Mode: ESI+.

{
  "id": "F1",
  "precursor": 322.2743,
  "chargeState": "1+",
  "peaks": [[98.060, 8.1, "C5H8NO+"], [101.060, 63.9, "C5H9O2+"], [107.050, 10.5, "C7H7O+"], [116.071, 10.7, "C5H10NO2+"], [118.086, 59.2, "C5H12NO2+"], [130.087, 39.2, "C6H12NO2+"], [135.044, 17.5, "C8H7O2+"], [166.159, 7.7, "C11H20N+"], [184.134, 52.1, "C10H18NO2+"], [186.149, 39.6, "C10H20NO2+"], [198.149, 20.5, "C11H20NO2+"], [252.196, 41.8, "C15H26NO2+ (loss of C5H10)"], [254.212, 92.4, "C15H28NO2+ (loss of C5H8)"], [287.165, 12.0], [290.176, 7.9], [290.212, 10.0], [305.175, 19.8], [322.275, 100.0, "precursor"]]
}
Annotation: Ion C20H36NO2+, likely [M+H]+ of C20H35NO2; structure open. (p = 0.88). Observed at 8.0 min.

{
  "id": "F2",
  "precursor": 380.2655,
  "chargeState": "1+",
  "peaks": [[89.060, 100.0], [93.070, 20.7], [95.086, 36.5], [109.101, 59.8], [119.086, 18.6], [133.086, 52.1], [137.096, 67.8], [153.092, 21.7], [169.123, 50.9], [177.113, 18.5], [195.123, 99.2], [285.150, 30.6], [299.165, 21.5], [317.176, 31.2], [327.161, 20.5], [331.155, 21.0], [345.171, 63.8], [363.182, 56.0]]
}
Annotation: By mass alone: 169.123 C10H17O2+, 137.096 C9H13O+, 133.086 C6H13O3+, 119.086 C9H11+, 109.101 C8H13+, 95.086 C7H11+, 93.070 C7H9+, 89.060 C4H9O2+. Possible markers: 133.086 (polyethylene glycol unit), 89.060 (polyethylene glycol unit). Ranked ion formulas (unconfirmed): C18H38NO7+, score 0.48. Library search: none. Observed at 8.0 min.

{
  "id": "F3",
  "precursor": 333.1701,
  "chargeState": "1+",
  "peaks": [[95.086, 16.0, "C7H11+"], [109.101, 14.8, "C8H13+"], [119.086, 17.2, "C9H11+"], [133.101, 16.0, "C10H13+"], [145.101, 18.6, "C11H13+"], [147.117, 14.2, "C11H15+"], [157.102, 18.5, "C12H13+"], [171.117, 18.4, "C13H15+"], [185.133, 14.4, "C14H17+"], [213.128, 15.3, "C15H17O+"], [255.138, 21.7, "C17H19O2+ (loss of C2H6O3)"], [273.150, 16.6, "C17H21O3+ (loss of C2H4O2)"], [287.167, 18.1], [297.185, 14.4], [301.143, 14.6, "C18H21O4+ (loss of CH4O)"], [315.159, 22.9, "C19H23O4+ (loss of H2O)"], [315.196, 26.9], [333.169, 100.0, "precursor"]]
}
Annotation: The ion is C19H25O5+. (p = 0.99). Observed at 8.0 min.

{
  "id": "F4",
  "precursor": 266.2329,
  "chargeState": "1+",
  "peaks": [[97.101, 6.1, "C7H13+"], [101.096, 11.6, "C6H13O+"], [115.112, 81.8, "C7H15O+"], [117.091, 34.3, "C6H13O2+"], [159.138, 5.9], [173.154, 100.0, "C10H21O2+ (loss of C3H11NO2)"], [231.139, 6.8], [234.148, 13.9], [249.148, 5.8], [249.206, 56.3, "C13H29O4+ (loss of NH3)"], [251.167, 4.7]]
}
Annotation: Likely Tri(propylene glycol) butyl ether, CCCCOCC(C)OCC(C)OCC(C)O (C13H28O4, [M+NH4]+). Likely class: Organooxygen compounds. (p = 0.70). Observed at 8.1 min.
Chance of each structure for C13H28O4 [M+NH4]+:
  Tri(propylene glycol) butyl ether, CCCCOCC(C)OCC(C)OCC(C)O 70%
  3-[3-(3-butoxypropoxy)propoxy]propan-1-ol, CCCCOCCCOCCCOCCCO 8%
  other 22%

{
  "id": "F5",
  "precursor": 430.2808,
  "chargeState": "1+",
  "peaks": [[89.060, 16.5, "C4H9O2+"], [96.081, 9.9], [97.101, 20.3, "C7H13+"], [112.076, 11.3], [121.065, 17.2, "C8H9O+"], [133.086, 10.0, "C6H13O3+"], [143.107, 36.6, "C8H15O2+"], [161.096, 21.9, "C11H13O+"], [165.091, 14.7, "C10H13O2+"], [187.113, 10.4, "C13H15O+"], [212.119, 9.6], [227.144, 15.6, "C16H19O+"], [245.154, 32.7], [271.169, 9.5], [289.180, 34.4], [307.192, 20.5], [363.181, 11.8], [395.245, 100.0, "C22H35O6+ (loss of H2O + NH3)"]]
}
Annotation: Ion C22H40NO7+, likely [M+NH4]+ of C22H36O7; structure open. (p = 0.88). Observed at 8.1 min.

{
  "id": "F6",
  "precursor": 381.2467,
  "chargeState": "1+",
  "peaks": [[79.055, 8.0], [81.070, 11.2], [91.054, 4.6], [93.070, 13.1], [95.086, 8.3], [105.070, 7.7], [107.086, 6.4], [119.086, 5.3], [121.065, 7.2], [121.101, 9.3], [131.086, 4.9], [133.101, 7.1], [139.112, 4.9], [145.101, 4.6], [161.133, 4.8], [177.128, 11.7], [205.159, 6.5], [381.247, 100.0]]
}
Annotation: By mass alone: 161.133 C12H17+, 145.101 C11H13+, 139.112 C9H15O+, 133.101 C10H13+, 131.086 C10H11+, 121.101 C9H13+, 121.065 C8H9O+, 119.086 C9H11+, 107.086 C8H11+, 105.070 C8H9+, 95.086 C7H11+, 93.070 C7H9+, 91.054 C7H7+, 81.070 C6H9+, 79.055 C6H7+. Possible markers: 91.054 (benzyl or tropylium). Ranked ion formulas (unconfirmed): C22H37O3S+, score 0.50. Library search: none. Observed at 8.1 min.

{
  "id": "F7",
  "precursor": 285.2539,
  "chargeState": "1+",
  "peaks": [[81.070, 3.2], [85.065, 4.1, "C5H9O+"], [88.112, 11.5, "C5H14N+"], [95.086, 3.8], [99.044, 3.1], [107.086, 4.2, "C8H11+"], [111.044, 3.2], [133.102, 3.2], [165.092, 3.4], [170.154, 58.4, "C10H20NO+"], [193.086, 4.2], [197.165, 3.4], [198.149, 100.0, "C11H20NO2+ (loss of C5H13N)"], [221.081, 3.0], [249.147, 3.6]]
}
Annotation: Tentatively N,N'-dipentylhexanediamide, CCCCCNC(=O)CCCCC(=O)NCCCCC (C16H32N2O2, [M+H]+). Likely class: Fatty Acyls. (p = 0.56). Observed at 8.1 min.
Chance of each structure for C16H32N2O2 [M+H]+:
  N,N'-dipentylhexanediamide, CCCCCNC(=O)CCCCC(=O)NCCCCC 56%
  N,N'-bis(3-methylbutyl)hexanediamide, CC(C)CCNC(=O)CCCCC(=O)NCCC(C)C 6%
  other 38%

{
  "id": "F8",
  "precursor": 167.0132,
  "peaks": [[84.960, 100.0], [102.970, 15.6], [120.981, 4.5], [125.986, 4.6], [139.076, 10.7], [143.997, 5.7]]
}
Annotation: Likely inorganic or metal-containing ion. (p = 0.80). Observed at 8.1 min.

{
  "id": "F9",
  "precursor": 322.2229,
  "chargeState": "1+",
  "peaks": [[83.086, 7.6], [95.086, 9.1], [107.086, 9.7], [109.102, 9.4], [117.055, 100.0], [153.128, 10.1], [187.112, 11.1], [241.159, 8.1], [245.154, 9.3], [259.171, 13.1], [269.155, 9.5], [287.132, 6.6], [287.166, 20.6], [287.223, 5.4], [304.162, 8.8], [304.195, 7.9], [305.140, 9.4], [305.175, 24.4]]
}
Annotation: By mass alone: 117.055 C5H9O3+, 109.102 C8H13+, 107.086 C8H11+, 95.086 C7H11+, 83.086 C6H11+. Ranked ion formulas (unconfirmed): C15H32NO6+, score 0.26. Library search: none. Observed at 8.2 min.

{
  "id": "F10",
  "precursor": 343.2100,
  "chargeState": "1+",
  "peaks": [[81.070, 2.3, "C6H9+"], [95.086, 6.1, "C7H11+"], [107.086, 3.4, "C8H11+"], [109.102, 2.5, "C8H13+"], [113.096, 40.4, "C7H13O+"], [133.101, 3.0, "C10H13+"], [135.081, 2.4, "C9H11O+"], [135.117, 2.7, "C10H15+"], [145.102, 2.6, "C11H13+"], [159.117, 2.4, "C12H15+"], [171.117, 2.2, "C13H15+"], [179.107, 4.3, "C11H15O2+"], [197.118, 17.8], [289.216, 2.6], [307.227, 2.2], [308.194, 2.5], [325.239, 3.6], [343.210, 100.0, "precursor"]]
}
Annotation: Ion C16H32NaO6+, likely [M+Na]+ of C16H32O6; structure open. Another ion of the same compound would help confirm this. (p = 0.82). Observed at 8.2 min.

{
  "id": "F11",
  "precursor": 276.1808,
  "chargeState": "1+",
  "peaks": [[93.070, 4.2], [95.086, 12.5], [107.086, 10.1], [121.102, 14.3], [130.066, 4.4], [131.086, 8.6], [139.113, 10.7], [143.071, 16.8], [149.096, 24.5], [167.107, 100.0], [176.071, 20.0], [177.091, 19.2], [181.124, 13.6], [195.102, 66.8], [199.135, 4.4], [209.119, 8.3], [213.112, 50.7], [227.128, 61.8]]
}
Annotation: Ranked ion formulas (unconfirmed): C13H26NO5+, score 0.77. Under C13H26NO5+: fragment formulas: 227.128 C12H19O4+, 213.112 C11H17O4+, 195.102 C11H15O3+, 177.091 C11H13O2+, 167.107 C10H15O2+, 149.096 C10H13O+, 143.071 C7H11O3+, 139.113 C9H15O+, 131.086 C10H11+, 130.066 C9H8N+, 121.102 C9H13+, 107.086 C8H11+, 95.086 C7H11+, 93.070 C7H9+. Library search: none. Observed at 8.2 min.

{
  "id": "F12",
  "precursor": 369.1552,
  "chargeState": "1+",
  "peaks": [[107.086, 14.2, "C8H11+"], [109.101, 14.0, "C8H13+"], [117.055, 98.8, "C5H9O3+"], [119.086, 13.0, "C9H11+"], [123.081, 15.4, "C8H11O+"], [145.102, 15.7, "C11H13+"], [149.024, 81.1, "C8H5O3+"], [157.102, 14.0, "C12H13+"], [161.096, 13.0, "C11H13O+"], [163.039, 100.0, "C9H7O3+"], [171.117, 12.9, "C13H15+"], [193.050, 54.0, "C10H9O4+"], [207.066, 21.0, "C11H11O4+"], [253.107, 84.8, "C13H17O5+"], [279.122, 45.0, "C15H19O5+ (loss of C3H6O3)"], [283.081, 63.0, "C13H15O7+ (loss of C5H10O)"], [319.154, 13.3], [352.184, 16.6]]
}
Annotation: Ion C18H25O8+, likely [M+H]+ of C18H24O8; structure open. (p = 0.86). Observed at 8.3 min.

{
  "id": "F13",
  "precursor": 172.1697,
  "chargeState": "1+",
  "peaks": [[116.107, 17.1, "C6H14NO+ (loss of C4H8)"], [130.159, 17.7, "C8H20N+ (loss of C2H2O)"], [172.170, 100.0, "precursor"]]
}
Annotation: Ion C10H22NO+, likely [M+H]+ of C10H21NO; structure open. Likely class: Carboxylic acids and derivatives. (p = 0.99). Observed at 8.3 min.
Chance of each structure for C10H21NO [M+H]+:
  N,N-Dibutylacetamide, CCCCN(CCCC)C(C)=O 39%
  other 61%

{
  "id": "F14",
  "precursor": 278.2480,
  "peaks": [[163.112, 3.7], [231.996, 4.1], [233.190, 100.0, "C16H25O+ (loss of C2H7N)"], [246.115, 3.7], [278.249, 58.4, "precursor"]]
}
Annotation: Tentative composition C18H32NO+. This scan alone may not settle the call. (p = 0.75). Observed at 8.4 min.

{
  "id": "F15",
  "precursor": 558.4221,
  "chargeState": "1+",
  "peaks": [[87.044, 15.8, "C4H7O2+"], [89.060, 6.6, "C4H9O2+"], [99.081, 4.6, "C6H11O+"], [115.075, 11.4, "C6H11O2+"], [117.091, 100.0, "C6H13O2+"], [131.070, 5.4, "C6H11O3+"], [175.133, 39.8, "C9H19O3+"], [233.175, 15.2, "C12H25O4+"], [291.217, 4.7, "C15H31O5+"], [447.348, 7.1]]
}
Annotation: Tentatively PPG (9), CC(O)COC(C)COC(C)COC(C)COC(C)COC(C)COC(C)COC(C)COC(C)CO (C27H56O10, [M+NH4]+). Likely class: Organooxygen compounds. (p = 0.66). Observed at 8.5 min.
Chance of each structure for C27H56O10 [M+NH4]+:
  PPG (9), CC(O)COC(C)COC(C)COC(C)COC(C)COC(C)COC(C)COC(C)COC(C)CO 66%
  other 34%

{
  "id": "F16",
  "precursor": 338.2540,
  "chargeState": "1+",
  "peaks": [[83.086, 13.6, "C6H11+"], [89.060, 4.7, "C4H9O2+"], [111.081, 4.7, "C7H11O+"], [117.055, 100.0, "C5H9O3+"], [133.086, 8.3, "C6H13O3+"], [139.112, 3.2], [143.107, 30.5, "C8H15O2+"], [161.081, 18.7, "C7H13O4+"], [171.138, 3.1]]
}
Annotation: Ion C16H36NO6+, likely [M+NH4]+ of C16H32O6; structure open. (p = 0.85). Observed at 8.5 min.

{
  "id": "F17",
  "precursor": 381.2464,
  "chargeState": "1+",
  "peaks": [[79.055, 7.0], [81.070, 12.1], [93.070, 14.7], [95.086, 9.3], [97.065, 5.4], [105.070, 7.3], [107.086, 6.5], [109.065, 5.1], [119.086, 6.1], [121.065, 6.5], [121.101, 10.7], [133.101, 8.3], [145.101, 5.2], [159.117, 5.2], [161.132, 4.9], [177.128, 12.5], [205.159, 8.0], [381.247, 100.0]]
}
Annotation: Ranked ion formulas (unconfirmed): C22H37O3S+, score 0.54. Under C22H37O3S+: assigned ions: 205.159 C14H21O+, 177.128 C12H17O+, 161.132 C12H17+, 159.117 C12H15+, 145.101 C11H13+, 133.101 C10H13+, 121.101 C9H13+, 121.065 C8H9O+, 119.086 C9H11+, 109.065 C7H9O+, 107.086 C8H11+, 105.070 C8H9+, 97.065 C6H9O+, 95.086 C7H11+, 93.070 C7H9+, 81.070 C6H9+, 79.055 C6H7+. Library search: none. Observed at 8.5 min.

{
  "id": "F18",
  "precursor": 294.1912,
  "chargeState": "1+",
  "peaks": [[83.086, 14.0, "C6H11+"], [111.081, 6.1, "C7H11O+"], [117.055, 100.0, "C5H9O3+"], [143.107, 36.7, "C8H15O2+"]]
}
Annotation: Ion C13H28NO6+, likely [M+NH4]+ of C13H24O6; structure open. (p = 0.84). Observed at 8.5 min.

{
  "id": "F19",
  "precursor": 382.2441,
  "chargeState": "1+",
  "peaks": [[81.070, 8.8, "C6H9+"], [89.060, 100.0, "C4H9O2+"], [93.070, 5.1, "C7H9+"], [97.101, 4.5, "C7H13+"], [99.044, 4.5, "C5H7O2+"], [111.117, 5.3, "C8H15+"], [117.055, 66.1, "C5H9O3+"], [121.101, 15.7, "C9H13+"], [133.086, 40.6, "C6H13O3+"], [139.112, 60.1, "C9H15O+"], [143.107, 13.0, "C8H15O2+"], [161.081, 7.0, "C7H13O4+"], [171.138, 52.1, "C10H19O2+"], [177.112, 45.7, "C8H17O4+"], [183.138, 30.4, "C11H19O2+"], [333.228, 33.3], [347.187, 6.2], [365.197, 4.5]]
}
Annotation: Ion C17H36NO8+, likely [M+NH4]+ of C17H32O8; structure open. Likely class: Carboxylic acids and derivatives. This scan alone may not settle the call. (p = 0.87). Observed at 8.5 min.

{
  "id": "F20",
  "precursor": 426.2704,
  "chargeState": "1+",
  "peaks": [[83.086, 7.5, "C6H11+"], [99.044, 4.7, "C5H7O2+"], [117.055, 100.0, "C5H9O3+"], [119.086, 5.6, "C9H11+"], [143.107, 12.7, "C8H15O2+"], [149.097, 5.1, "C10H13O+"], [157.050, 4.8, "C7H9O4+"], [161.081, 10.1, "C7H13O4+"], [313.179, 6.1], [331.191, 5.3], [349.164, 4.8], [359.148, 4.7], [359.186, 6.7], [373.201, 4.7], [377.157, 9.6], [385.162, 5.1], [391.214, 5.4], [409.182, 4.9]]
}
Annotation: Ion C19H40NO9+, likely [M+NH4]+ of C19H36O9; structure open. (p = 0.84). Observed at 8.6 min.

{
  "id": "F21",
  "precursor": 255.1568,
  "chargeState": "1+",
  "peaks": [[81.070, 24.8, "C6H9+"], [95.086, 37.9, "C7H11+"], [107.086, 29.5, "C8H11+"], [109.101, 29.3, "C8H13+"], [121.101, 29.1, "C9H13+"], [135.081, 26.8, "C9H11O+"], [135.117, 30.3, "C10H15+"], [139.076, 20.8, "C8H11O2+"], [145.102, 22.4, "C11H13+"], [149.097, 31.2, "C10H13O+"], [149.133, 25.3, "C11H17+"], [159.117, 31.8, "C12H15+ (loss of H9NaO4)"], [165.091, 25.8], [177.128, 45.7, "C12H17O+ (loss of H7NaO3)"], [195.139, 100.0, "C12H19O2+ (loss of H5NaO2)"], [205.122, 45.3], [223.133, 33.5], [255.159, 56.9, "precursor"]]
}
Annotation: Ion C12H24NaO4+, likely [M+Na]+ of C12H24O4; structure open. This scan alone may not settle the call. (p = 0.83). Observed at 8.6 min.

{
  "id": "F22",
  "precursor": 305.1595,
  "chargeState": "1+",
  "peaks": [[105.070, 3.0], [109.102, 3.4], [129.018, 100.0, "C5H5O4+"], [139.003, 10.4], [147.029, 4.5, "C5H7O5+"], [157.013, 19.1, "C6H5O5+"], [157.101, 3.6], [159.117, 3.4], [161.096, 3.0], [171.117, 3.6], [185.081, 43.6, "C9H13O4+"], [245.153, 4.1], [259.171, 3.9], [287.164, 7.0]]
}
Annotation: [M+H]+ of C14H24O7; a weak lead is 1,3-Dibutyl citrate, CCCCOC(=O)CC(O)(CC(=O)OCCCC)C(=O)O or something close to it. Likely class: Carboxylic acids and derivatives. (p = 0.51). Observed at 8.6 min.

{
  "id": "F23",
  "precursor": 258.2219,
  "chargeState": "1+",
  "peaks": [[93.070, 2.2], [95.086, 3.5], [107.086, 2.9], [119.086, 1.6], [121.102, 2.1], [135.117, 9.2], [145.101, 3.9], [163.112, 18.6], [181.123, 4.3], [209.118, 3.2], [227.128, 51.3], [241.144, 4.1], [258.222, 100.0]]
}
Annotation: By mass alone: 145.101 C11H13+, 135.117 C10H15+, 107.086 C8H11+, 95.086 C7H11+. No formula scored well. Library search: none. Observed at 8.6 min.

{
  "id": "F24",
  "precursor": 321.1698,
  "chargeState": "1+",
  "peaks": [[81.070, 15.9, "C6H9+"], [107.086, 21.8, "C8H11+"], [109.065, 15.8, "C7H9O+"], [133.101, 18.8, "C10H13+"], [145.102, 17.3, "C11H13+"], [147.117, 16.4, "C11H15+"], [159.117, 16.7, "C12H15+"], [161.096, 14.9, "C11H13O+"], [201.128, 16.4, "C14H17O+"], [215.144, 14.9, "C15H19O+"], [243.140, 21.1], [261.148, 19.3, "C16H21O3+ (loss of C2H4O2)"], [271.133, 14.5, "C17H19O3+ (loss of CH6O2)"], [275.165, 19.1, "C17H23O3+ (loss of CH2O2)"], [289.135, 51.6], [303.159, 20.1, "C18H23O4+ (loss of H2O)"], [303.190, 20.0], [321.169, 100.0, "precursor"]]
}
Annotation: Ion C18H25O5+, likely [M+H]+ of C18H24O5; structure open. (p = 0.84). Observed at 8.7 min.

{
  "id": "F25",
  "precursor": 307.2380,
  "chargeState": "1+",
  "peaks": [[261.233, 21.6, "C17H29N2+ (loss of CH2O2)"], [289.228, 100.0, "C18H29N2O+ (loss of H2O)"], [307.238, 57.0, "precursor"]]
}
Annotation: Ion C18H31N2O2+, likely [M+H]+ of C18H30N2O2; structure open. (p = 0.80). Observed at 8.7 min.

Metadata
Source given for the study: environmental samples
MS platform: Q Exactive
Sample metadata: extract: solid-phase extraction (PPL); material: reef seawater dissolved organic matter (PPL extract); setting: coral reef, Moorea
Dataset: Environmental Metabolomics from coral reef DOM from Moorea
